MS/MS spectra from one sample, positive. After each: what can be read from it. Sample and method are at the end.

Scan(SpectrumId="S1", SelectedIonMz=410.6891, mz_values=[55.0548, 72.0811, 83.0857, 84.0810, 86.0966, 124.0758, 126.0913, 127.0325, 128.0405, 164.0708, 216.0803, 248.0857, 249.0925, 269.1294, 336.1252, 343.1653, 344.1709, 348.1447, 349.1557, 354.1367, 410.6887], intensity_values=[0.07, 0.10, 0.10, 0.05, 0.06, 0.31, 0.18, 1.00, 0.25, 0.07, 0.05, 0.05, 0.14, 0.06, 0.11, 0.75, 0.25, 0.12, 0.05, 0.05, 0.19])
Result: Fragments with one fitting formula: 126.0913 C7H12NO+, 124.0758 C7H10NO+, 86.0966 C5H12N+, 83.0857 C6H11+, 72.0811 C4H10N+. tR 178 s.

Scan(SpectrumId="S2", SelectedIonMz=279.1710, PrecursorCharge="1+", mz_values=[67.0547, 81.0701, 95.0854, 120.0806, 149.0235, 162.0547, 191.1170, 218.1054, 219.1130, 247.1442, 261.1512, 270.7542], intensity_values=[0.07, 0.09, 0.08, 0.05, 0.13, 0.07, 0.05, 0.09, 1.00, 0.75, 0.04, 0.04], ann=["C5H7+", "C6H9+", "C7H11+", "C8H10N+", "C8H5O3+", "C9H8NO2+", "C11H15N2O+", "", "C12H15N2O2+", "C14H19N2O2+", "", ""])
Result: Tentative composition C15H23N2O3+. tR 182 s.

Scan(SpectrumId="S3", SelectedIonMz=245.1865, PrecursorCharge="1+", mz_values=[69.0702, 86.0965, 144.0807, 169.1331, 186.0916, 197.1285, 199.1226, 227.1181], intensity_values=[0.09, 1.00, 0.16, 0.12, 0.05, 0.72, 0.09, 0.21], ann=["C5H9+", "C5H12N+", "", "C9H17N2O+", "", "C10H17N2O2+", "", ""])
Result: C12H25N2O3+; most likely C12H24N2O3 as [M+H]+. No structure assigned. Class: Carboxylic acids and derivatives. tR 184 s.

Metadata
Source given for the study: environmental samples
Mass spectrometer: Q Exactive
Method: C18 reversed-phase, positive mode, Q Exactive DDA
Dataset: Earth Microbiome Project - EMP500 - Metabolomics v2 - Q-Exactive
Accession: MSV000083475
